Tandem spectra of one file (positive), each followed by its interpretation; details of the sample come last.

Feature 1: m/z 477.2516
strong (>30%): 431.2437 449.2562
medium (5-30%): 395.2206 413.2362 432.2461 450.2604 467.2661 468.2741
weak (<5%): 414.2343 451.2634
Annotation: Ranked ion formulas (unconfirmed): C32H33N2O2+ 0.22. Precursor loses CO to 449.2562, CH2O2 to 431.2437, CH2O2 + H2O to 413.2362. Retention 356 s.

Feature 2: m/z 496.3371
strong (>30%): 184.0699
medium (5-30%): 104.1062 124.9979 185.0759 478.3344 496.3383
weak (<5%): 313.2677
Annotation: Tentative composition C24H51NO7P+. Another ion of the same compound would help confirm this. Retention 388 s.

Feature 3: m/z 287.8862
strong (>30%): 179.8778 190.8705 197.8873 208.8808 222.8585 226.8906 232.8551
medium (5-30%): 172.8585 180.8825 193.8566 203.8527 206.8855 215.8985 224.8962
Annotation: Reads as inorganic or metal-containing ion. (p = 0.80). Retention 740 s.

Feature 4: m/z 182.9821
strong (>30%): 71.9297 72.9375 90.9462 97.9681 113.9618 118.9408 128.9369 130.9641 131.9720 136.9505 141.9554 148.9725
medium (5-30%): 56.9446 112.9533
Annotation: Reads as inorganic or metal-containing ion. (p = 0.80). Retention 747 s.

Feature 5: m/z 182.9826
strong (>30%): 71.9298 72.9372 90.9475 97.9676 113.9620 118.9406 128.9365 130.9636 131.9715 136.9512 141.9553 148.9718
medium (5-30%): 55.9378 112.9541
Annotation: Reads as inorganic or metal-containing ion. (p = 0.80). Retention 741 s.

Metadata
Sample origin: Homo sapiens
Mass spectrometer: impact
Treatment: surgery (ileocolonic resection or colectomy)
Material: feces
Clinical group: ulcerative colitis
Title: SEED Grants - IBD Fecal
Accession: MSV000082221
